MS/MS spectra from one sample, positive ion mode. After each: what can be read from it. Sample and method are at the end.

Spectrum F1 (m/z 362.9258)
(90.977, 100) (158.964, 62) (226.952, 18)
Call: Reads as salt cluster ion (C5H5O10Na6+). (p = 0.94). Retention time: 10.6 min.

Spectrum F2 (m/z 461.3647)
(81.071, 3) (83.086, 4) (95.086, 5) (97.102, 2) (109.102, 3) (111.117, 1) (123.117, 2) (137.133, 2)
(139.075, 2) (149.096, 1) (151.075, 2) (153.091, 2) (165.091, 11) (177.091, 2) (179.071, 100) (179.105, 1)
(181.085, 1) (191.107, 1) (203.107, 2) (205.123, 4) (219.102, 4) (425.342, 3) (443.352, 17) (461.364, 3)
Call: Best ion formula, uncertain: C29H49O4+. Another ion of the same compound would help confirm this. (p = 0.71). Retention time: 10.6 min.
Annotated peaks: m/z 95.086 C7H11+; m/z 165.091 C10H13O2+; m/z 179.071 C10H11O3+; m/z 219.102 C13H15O3+; m/z 443.352 C29H47O3+ (H2O lost); m/z 461.364 precursor

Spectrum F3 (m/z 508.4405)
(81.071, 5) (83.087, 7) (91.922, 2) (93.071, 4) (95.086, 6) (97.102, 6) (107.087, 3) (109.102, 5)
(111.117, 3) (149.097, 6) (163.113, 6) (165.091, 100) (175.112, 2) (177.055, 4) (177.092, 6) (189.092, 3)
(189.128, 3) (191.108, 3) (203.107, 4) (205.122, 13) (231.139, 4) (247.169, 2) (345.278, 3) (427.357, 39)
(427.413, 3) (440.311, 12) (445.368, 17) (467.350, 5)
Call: Small ions: 163.113 C11H15O+, 149.097 C10H13O+, 109.102 C8H13+, 97.102 C7H13+, 95.086 C7H11+. Retention time: 10.6 min.

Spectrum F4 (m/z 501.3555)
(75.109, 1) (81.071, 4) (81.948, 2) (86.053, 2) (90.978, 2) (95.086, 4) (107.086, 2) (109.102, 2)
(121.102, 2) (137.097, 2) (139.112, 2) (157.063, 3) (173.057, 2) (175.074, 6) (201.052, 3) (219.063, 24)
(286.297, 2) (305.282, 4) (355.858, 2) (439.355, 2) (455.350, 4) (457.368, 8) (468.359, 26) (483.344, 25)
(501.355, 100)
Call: Ion C29H50NaO5+, likely [M+Na]+ of C29H50O5; structure open. (p = 0.82). Retention time: 10.6 min.
Annotated peaks: m/z 81.071 C6H9+; m/z 95.086 C7H11+; m/z 107.086 C8H11+; m/z 109.102 C8H13+; m/z 121.102 C9H13+; m/z 137.097 C9H13O+; m/z 139.112 C9H15O+; m/z 157.063 C9H10NaO+; m/z 173.057 C9H10NaO2+; m/z 175.074 C9H12NaO2+; m/z 201.052 C10H10NaO3+; m/z 219.063 C10H12NaO4+; m/z 305.282 C19H38NaO+; m/z 439.355 C28H48NaO2+ (CH2O3 lost); m/z 455.350 C28H48NaO3+ (CH2O2 lost); m/z 457.368 C28H50NaO3+ (CO2 lost); m/z 501.355 precursor
Structure candidates for C29H50O5 [M+Na]+, most likely first: CC1=C(C)C2(OO)OC(C)(CCCC(C)CCCC(C)CCCC(C)C)CCC23OC3(C)C1=O (0.30); CC1=C2CCC(C)(CCCC(C)CCCC(C)CCCC(C)C)OC2(OO)C2(C)OC2(C)C1=O (0.16); CCCCCCCCCCCCCCCCC1(C)CCC23OC2(C)C(=O)C(C)=C(C)C3(OO)O1 (0.05); CC1=C(C)C2(OO)OC(C)(CCCC(C)CCCC(C)CCCC(C)CO)CCC2=C(C)C1=O (in silico) (0.03); none of these (0.46)

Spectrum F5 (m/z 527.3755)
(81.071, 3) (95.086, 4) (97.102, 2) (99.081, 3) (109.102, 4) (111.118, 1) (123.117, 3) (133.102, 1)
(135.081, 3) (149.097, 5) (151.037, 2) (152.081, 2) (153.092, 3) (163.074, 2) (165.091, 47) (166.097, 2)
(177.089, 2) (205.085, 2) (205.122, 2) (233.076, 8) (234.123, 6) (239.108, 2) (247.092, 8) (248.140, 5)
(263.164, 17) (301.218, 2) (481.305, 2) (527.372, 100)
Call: Small ions: 149.097 C10H13O+, 135.081 C9H11O+, 123.117 C9H15+, 109.102 C8H13+, 99.081 C6H11O+, 95.086 C7H11+. Retention time: 10.6 min.

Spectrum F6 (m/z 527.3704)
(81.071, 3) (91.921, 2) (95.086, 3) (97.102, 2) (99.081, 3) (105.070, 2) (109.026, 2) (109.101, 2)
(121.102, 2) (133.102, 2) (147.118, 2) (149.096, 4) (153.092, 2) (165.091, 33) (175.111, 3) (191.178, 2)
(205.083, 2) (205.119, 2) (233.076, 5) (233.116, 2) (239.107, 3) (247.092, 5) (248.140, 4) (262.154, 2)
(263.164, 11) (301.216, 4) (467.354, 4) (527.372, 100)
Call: Best ion formula, uncertain: C31H52NaO5+. Another ion of the same compound would help confirm this. (p = 0.74). Retention time: 10.6 min.
Annotated peaks: m/z 81.071 C6H9+; m/z 95.086 C7H11+; m/z 97.102 C7H13+; m/z 99.081 C6H11O+; m/z 105.070 C8H9+; m/z 109.026 C4H6NaO2+; m/z 109.101 C8H13+; m/z 121.102 C9H13+; m/z 133.102 C10H13+; m/z 147.118 C11H15+; m/z 149.096 C10H13O+; m/z 153.092 C9H13O2+; m/z 165.091 C10H13O2+; m/z 175.111 C10H16NaO+; m/z 233.116 C12H18NaO3+; m/z 301.216 C20H29O2+; m/z 467.354 C31H47O3+ (H5NaO2 lost); m/z 527.372 precursor

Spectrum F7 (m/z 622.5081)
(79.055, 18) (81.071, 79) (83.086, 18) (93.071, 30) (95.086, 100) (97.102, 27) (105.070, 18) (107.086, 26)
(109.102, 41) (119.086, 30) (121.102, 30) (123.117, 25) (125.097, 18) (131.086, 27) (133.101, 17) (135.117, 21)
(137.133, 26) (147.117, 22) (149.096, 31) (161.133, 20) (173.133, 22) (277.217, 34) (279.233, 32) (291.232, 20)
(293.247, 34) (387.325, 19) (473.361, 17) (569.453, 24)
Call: Best ion formula, uncertain: C37H68NO6+. (p = 0.53). Retention time: 10.6 min.
Annotated peaks: m/z 79.055 C6H7+; m/z 81.071 C6H9+; m/z 83.086 C6H11+; m/z 93.071 C7H9+; m/z 95.086 C7H11+; m/z 97.102 C7H13+; m/z 105.070 C8H9+; m/z 107.086 C8H11+; m/z 109.102 C8H13+; m/z 119.086 C9H11+; m/z 121.102 C9H13+; m/z 123.117 C9H15+; m/z 125.097 C8H13O+; m/z 131.086 C10H11+; m/z 133.101 C10H13+; m/z 135.117 C10H15+; m/z 137.133 C10H17+; m/z 147.117 C11H15+; m/z 149.096 C10H13O+; m/z 161.133 C12H17+; m/z 173.133 C13H17+; m/z 277.217 C18H29O2+; m/z 279.233 C18H31O2+; m/z 291.232 C19H31O2+
Structure candidates for C37H64O6 [M+NH4]+, most likely first: CCCCCC1OC1CC=CCCCCCCCC(=O)OCOC(=O)CCCCCCCC=CCC1OC1CCCCC (0.10); CCCCCCCCCCC(O)C1CCC(C2CCC(C3CCC(CCCCCCCCCC4=CC(C)OC4=O)O3)O2)O1 (0.04); Chamuvarinin, CCCCCCC1CCCC(C2CCC(C3CCC(C(O)CCCCCCCCCCCCC4=CC(C)OC4=O)O3)O2)O1 (0.04); CCCCCCCCCCC(O)C1CCC(C2CCC(C(O)CCCCCCCCCC=CCC3=CC(C)OC3=O)O2)O1 (0.04); CCCCCCCCCCCCC(O)C1CCC(C2CCC(CC=CCCCCCCC(O)CC3=CC(C)OC3=O)O2)O1 (0.03); none of these (0.75)

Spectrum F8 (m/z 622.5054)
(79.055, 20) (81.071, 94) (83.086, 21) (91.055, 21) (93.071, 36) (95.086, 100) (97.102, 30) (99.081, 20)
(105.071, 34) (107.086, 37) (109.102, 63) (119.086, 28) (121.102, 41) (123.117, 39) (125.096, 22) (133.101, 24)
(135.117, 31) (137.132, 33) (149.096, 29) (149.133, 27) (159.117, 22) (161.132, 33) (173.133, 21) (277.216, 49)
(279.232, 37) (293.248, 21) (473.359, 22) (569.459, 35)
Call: Best ion formula, uncertain: C37H68NO6+. (p = 0.53). Retention time: 10.7 min.
Annotated peaks: m/z 79.055 C6H7+; m/z 81.071 C6H9+; m/z 83.086 C6H11+; m/z 91.055 C7H7+; m/z 93.071 C7H9+; m/z 95.086 C7H11+; m/z 97.102 C7H13+; m/z 99.081 C6H11O+; m/z 105.071 C8H9+; m/z 107.086 C8H11+; m/z 109.102 C8H13+; m/z 119.086 C9H11+; m/z 121.102 C9H13+; m/z 123.117 C9H15+; m/z 125.096 C8H13O+; m/z 133.101 C10H13+; m/z 135.117 C10H15+; m/z 137.132 C10H17+; m/z 149.096 C10H13O+; m/z 149.133 C11H17+; m/z 159.117 C12H15+; m/z 161.132 C12H17+; m/z 173.133 C13H17+; m/z 279.232 C18H31O2+; m/z 293.248 C19H33O2+; m/z 569.459 C37H61O4+ (2 H2O + NH3 lost)
Structure candidates for C37H64O6 [M+NH4]+, most likely first: CCCCCC1OC1CC=CCCCCCCCC(=O)OCOC(=O)CCCCCCCC=CCC1OC1CCCCC (0.10); CCCCCCCCCCC(O)C1CCC(C2CCC(C3CCC(CCCCCCCCCC4=CC(C)OC4=O)O3)O2)O1 (0.04); Chamuvarinin, CCCCCCC1CCCC(C2CCC(C3CCC(C(O)CCCCCCCCCCCCC4=CC(C)OC4=O)O3)O2)O1 (0.04); CCCCCCCCCCC(O)C1CCC(C2CCC(C(O)CCCCCCCCCC=CCC3=CC(C)OC3=O)O2)O1 (0.04); CCCCCCCCCCCCC(O)C1CCC(C2CCC(CC=CCCCCCCC(O)CC3=CC(C)OC3=O)O2)O1 (0.03); none of these (0.75)

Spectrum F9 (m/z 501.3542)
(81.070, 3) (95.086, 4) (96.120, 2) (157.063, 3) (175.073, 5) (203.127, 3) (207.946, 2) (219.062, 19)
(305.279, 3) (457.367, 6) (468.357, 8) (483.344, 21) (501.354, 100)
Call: Best ion formula, uncertain: C29H50NaO5+. A better scan would help confirm this. Retention time: 10.7 min.

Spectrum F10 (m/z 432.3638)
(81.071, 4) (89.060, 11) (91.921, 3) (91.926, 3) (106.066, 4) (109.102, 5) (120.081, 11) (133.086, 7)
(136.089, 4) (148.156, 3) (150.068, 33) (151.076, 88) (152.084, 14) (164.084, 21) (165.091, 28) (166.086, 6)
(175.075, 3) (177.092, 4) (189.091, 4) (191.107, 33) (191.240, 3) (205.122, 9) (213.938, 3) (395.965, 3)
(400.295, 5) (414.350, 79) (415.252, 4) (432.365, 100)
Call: Small ions: 133.086 C6H13O3+, 120.081 C8H10N+, 109.102 C8H13+, 89.060 C4H9O2+. Retention time: 10.7 min.

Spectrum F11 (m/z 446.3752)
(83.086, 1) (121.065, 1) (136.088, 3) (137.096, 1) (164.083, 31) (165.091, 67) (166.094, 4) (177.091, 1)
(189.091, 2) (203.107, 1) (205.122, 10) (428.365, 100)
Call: Candidate ion formulas, none certain: C27H48N3O2+ (score 0.85, explains 95%). The first would be C27H47N3O2 as [M+H]+. Assuming C27H48N3O2+: fragment formulas: 428.365 C27H46N3O+, 205.122 C13H17O2+, 165.091 C10H13O2+, 164.083 C8H10N3O+. Neutral losses: H2O to 428.365. Retention time: 10.8 min.

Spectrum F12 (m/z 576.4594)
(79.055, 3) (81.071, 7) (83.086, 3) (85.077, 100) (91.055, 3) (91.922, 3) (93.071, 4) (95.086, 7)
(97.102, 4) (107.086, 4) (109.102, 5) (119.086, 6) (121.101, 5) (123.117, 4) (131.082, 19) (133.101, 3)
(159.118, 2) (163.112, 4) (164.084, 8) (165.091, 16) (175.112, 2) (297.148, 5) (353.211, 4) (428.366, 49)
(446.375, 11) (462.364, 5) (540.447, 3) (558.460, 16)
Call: Small ions: 131.082 C5H11N2O2+, 119.086 C9H11+, 109.102 C8H13+, 95.086 C7H11+, 85.077 C4H9N2+, 81.071 C6H9+. Retention time: 10.8 min.

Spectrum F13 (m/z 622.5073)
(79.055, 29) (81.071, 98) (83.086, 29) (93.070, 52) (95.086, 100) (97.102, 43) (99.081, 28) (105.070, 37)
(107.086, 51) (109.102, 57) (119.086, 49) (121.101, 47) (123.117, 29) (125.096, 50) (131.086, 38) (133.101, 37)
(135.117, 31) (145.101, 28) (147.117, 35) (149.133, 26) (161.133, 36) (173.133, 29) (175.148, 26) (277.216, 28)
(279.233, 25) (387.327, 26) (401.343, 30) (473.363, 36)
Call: Best ion formula, uncertain: C37H68NO6+. (p = 0.53). Retention time: 10.9 min.
Annotated peaks: m/z 79.055 C6H7+; m/z 81.071 C6H9+; m/z 83.086 C6H11+; m/z 93.070 C7H9+; m/z 95.086 C7H11+; m/z 97.102 C7H13+; m/z 99.081 C6H11O+; m/z 105.070 C8H9+; m/z 107.086 C8H11+; m/z 109.102 C8H13+; m/z 119.086 C9H11+; m/z 121.101 C9H13+; m/z 123.117 C9H15+; m/z 125.096 C8H13O+; m/z 131.086 C10H11+; m/z 133.101 C10H13+; m/z 135.117 C10H15+; m/z 145.101 C11H13+; m/z 147.117 C11H15+; m/z 149.133 C11H17+; m/z 161.133 C12H17+; m/z 173.133 C13H17+; m/z 175.148 C13H19+; m/z 279.233 C18H31O2+; m/z 387.327 C26H43O2+; m/z 401.343 C27H45O2+
Structure candidates for C37H64O6 [M+NH4]+, most likely first: CCCCCC1OC1CC=CCCCCCCCC(=O)OCOC(=O)CCCCCCCC=CCC1OC1CCCCC (0.10); CCCCCCCCCCC(O)C1CCC(C2CCC(C3CCC(CCCCCCCCCC4=CC(C)OC4=O)O3)O2)O1 (0.04); Chamuvarinin, CCCCCCC1CCCC(C2CCC(C3CCC(C(O)CCCCCCCCCCCCC4=CC(C)OC4=O)O3)O2)O1 (0.04); CCCCCCCCCCC(O)C1CCC(C2CCC(C(O)CCCCCCCCCC=CCC3=CC(C)OC3=O)O2)O1 (0.04); CCCCCCCCCCCCC(O)C1CCC(C2CCC(CC=CCCCCCCC(O)CC3=CC(C)OC3=O)O2)O1 (0.03); none of these (0.75)

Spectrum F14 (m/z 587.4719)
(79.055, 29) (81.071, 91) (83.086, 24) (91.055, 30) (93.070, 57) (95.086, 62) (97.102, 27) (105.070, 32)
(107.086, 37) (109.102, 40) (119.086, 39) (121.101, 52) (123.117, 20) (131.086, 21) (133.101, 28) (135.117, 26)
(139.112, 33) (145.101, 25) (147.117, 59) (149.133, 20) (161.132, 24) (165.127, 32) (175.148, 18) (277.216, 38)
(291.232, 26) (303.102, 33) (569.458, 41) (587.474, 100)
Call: Small ions: 161.132 C12H17+, 149.133 C11H17+, 147.117 C11H15+, 145.101 C11H13+, 139.112 C9H15O+, 135.117 C10H15+, 133.101 C10H13+, 131.086 C10H11+, 123.117 C9H15+, 121.101 C9H13+, 119.086 C9H11+, 109.102 C8H13+, 107.086 C8H11+, 105.070 C8H9+, 97.102 C7H13+, 95.086 C7H11+, 93.070 C7H9+, 91.055 C7H7+, 83.086 C6H11+, 81.071 C6H9+, 79.055 C6H7+. Retention time: 10.9 min.

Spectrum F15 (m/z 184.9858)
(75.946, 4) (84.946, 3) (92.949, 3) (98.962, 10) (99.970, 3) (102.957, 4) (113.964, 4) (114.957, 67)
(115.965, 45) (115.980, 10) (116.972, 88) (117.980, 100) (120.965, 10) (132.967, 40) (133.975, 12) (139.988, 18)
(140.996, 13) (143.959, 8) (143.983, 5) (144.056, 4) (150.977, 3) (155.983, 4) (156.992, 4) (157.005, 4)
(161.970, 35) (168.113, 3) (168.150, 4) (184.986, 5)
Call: Reads as inorganic or metal-containing ion. (p = 0.80). Retention time: 10.9 min.

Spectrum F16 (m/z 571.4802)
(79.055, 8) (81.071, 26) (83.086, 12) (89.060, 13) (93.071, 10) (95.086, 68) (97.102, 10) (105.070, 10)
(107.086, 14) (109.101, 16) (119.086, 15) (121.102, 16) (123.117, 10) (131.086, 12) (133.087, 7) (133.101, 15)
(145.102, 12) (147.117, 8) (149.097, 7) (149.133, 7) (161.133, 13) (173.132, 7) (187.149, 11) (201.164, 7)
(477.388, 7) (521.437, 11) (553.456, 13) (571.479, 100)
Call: Small ions: 161.133 C12H17+, 149.133 C11H17+, 149.097 C10H13O+, 147.117 C11H15+, 145.102 C11H13+, 133.101 C10H13+, 133.087 C6H13O3+, 131.086 C10H11+, 123.117 C9H15+, 121.102 C9H13+, 119.086 C9H11+, 109.101 C8H13+, 107.086 C8H11+, 105.070 C8H9+, 97.102 C7H13+, 95.086 C7H11+, 93.071 C7H9+, 89.060 C4H9O2+, 83.086 C6H11+, 81.071 C6H9+, 79.055 C6H7+. Retention time: 11.0 min.

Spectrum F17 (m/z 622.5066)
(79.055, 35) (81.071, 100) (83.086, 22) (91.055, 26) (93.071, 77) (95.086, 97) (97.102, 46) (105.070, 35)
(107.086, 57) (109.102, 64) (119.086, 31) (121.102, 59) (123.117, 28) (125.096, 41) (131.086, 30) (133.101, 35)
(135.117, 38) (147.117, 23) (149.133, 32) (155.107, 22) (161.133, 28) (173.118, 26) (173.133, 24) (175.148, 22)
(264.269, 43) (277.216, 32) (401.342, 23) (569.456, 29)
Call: Best ion formula, uncertain: C37H68NO6+. (p = 0.53). Retention time: 11.0 min.
Annotated peaks: m/z 79.055 C6H7+; m/z 81.071 C6H9+; m/z 83.086 C6H11+; m/z 91.055 C7H7+; m/z 93.071 C7H9+; m/z 95.086 C7H11+; m/z 97.102 C7H13+; m/z 105.070 C8H9+; m/z 107.086 C8H11+; m/z 109.102 C8H13+; m/z 119.086 C9H11+; m/z 121.102 C9H13+; m/z 123.117 C9H15+; m/z 125.096 C8H13O+; m/z 131.086 C10H11+; m/z 133.101 C10H13+; m/z 135.117 C10H15+; m/z 147.117 C11H15+; m/z 149.133 C11H17+; m/z 155.107 C9H15O2+; m/z 161.133 C12H17+; m/z 173.118 C9H17O3+; m/z 173.133 C13H17+; m/z 175.148 C13H19+; m/z 264.269 C18H34N+; m/z 401.342 C27H45O2+

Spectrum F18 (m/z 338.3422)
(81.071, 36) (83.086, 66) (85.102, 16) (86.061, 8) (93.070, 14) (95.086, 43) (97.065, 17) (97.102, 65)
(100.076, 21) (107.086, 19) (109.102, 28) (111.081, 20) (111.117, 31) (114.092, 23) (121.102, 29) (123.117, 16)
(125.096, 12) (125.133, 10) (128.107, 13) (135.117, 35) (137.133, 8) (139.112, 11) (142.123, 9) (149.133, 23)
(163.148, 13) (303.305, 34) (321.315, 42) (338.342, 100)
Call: Ion C22H44NO+, likely [M+H]+ of C22H43NO; structure open. (p = 0.98). Retention time: 11.0 min.
Annotated peaks: m/z 81.071 C6H9+; m/z 83.086 C6H11+; m/z 85.102 C6H13+; m/z 86.061 C4H8NO+; m/z 93.070 C7H9+; m/z 95.086 C7H11+; m/z 97.065 C6H9O+; m/z 97.102 C7H13+; m/z 100.076 C5H10NO+; m/z 107.086 C8H11+; m/z 109.102 C8H13+; m/z 111.081 C7H11O+; m/z 111.117 C8H15+; m/z 114.092 C6H12NO+; m/z 121.102 C9H13+; m/z 123.117 C9H15+; m/z 125.096 C8H13O+; m/z 125.133 C9H17+; m/z 128.107 C7H14NO+; m/z 135.117 C10H15+; m/z 137.133 C10H17+; m/z 139.112 C9H15O+; m/z 142.123 C8H16NO+; m/z 149.133 C11H17+; m/z 163.148 C12H19+; m/z 303.305 C22H39+ (H2O + NH3 lost); m/z 321.315 C22H41O+ (NH3 lost); m/z 338.342 precursor

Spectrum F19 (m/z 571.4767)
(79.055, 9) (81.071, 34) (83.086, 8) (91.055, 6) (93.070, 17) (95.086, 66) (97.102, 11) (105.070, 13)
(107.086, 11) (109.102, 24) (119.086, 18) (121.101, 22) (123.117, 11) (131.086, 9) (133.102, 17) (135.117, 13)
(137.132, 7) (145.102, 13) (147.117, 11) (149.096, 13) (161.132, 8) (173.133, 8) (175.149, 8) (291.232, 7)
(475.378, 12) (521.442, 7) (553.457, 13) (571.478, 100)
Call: Small ions: 173.133 C13H17+, 147.117 C11H15+, 145.102 C11H13+, 135.117 C10H15+, 133.102 C10H13+, 131.086 C10H11+, 123.117 C9H15+, 121.101 C9H13+, 119.086 C9H11+, 109.102 C8H13+, 107.086 C8H11+, 105.070 C8H9+, 97.102 C7H13+, 95.086 C7H11+, 93.070 C7H9+, 91.055 C7H7+, 83.086 C6H11+, 81.071 C6H9+, 79.055 C6H7+. Retention time: 11.1 min.

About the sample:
Sample origin: Mus musculus
Acquired on: Q Exactive
Sample metadata: material: feces; health: healthy; extract: methanol-water (4:1); method: C18 reverse phase, positive ESI, Q Exactive
Project: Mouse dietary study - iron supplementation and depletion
Keywords: Dietary study, iron, metals
